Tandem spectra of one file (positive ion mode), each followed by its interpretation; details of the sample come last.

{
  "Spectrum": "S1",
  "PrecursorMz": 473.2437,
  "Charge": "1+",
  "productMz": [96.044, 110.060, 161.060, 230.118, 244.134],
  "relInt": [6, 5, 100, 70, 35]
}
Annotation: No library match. No confident formula. Low-mass fragments fit 110.060 C6H8NO+, 96.044 C5H6NO+. RT 632 s.

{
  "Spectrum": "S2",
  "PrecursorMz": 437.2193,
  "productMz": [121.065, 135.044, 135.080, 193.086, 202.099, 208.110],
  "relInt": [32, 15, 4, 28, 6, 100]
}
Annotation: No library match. Tentative formulas, best first: C24H29N4O4+ (score 0.08, explains 100%). Low-mass fragments fit 121.065 C8H9O+. RT 640 s.

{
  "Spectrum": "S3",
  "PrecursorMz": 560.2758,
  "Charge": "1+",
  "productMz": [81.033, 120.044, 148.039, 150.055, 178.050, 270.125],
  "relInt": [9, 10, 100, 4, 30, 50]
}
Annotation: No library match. Tentative formulas, best first: C32H38N3O6+ (score 0.31, explains 93%). Low-mass fragments fit 81.033 C5H5O+. RT 645 s.

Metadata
Organism: Piper
MS platform: Orbitrap ID-X
Preparation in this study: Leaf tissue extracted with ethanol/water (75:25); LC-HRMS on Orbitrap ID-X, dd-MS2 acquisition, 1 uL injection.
Sample: material: leaf; method: LC-HRMS Orbitrap ID-X, dd-MS2, 1 uL injection; extract: ethanol/water 75:25
Project: Piper Plants LC-HRMS Screening
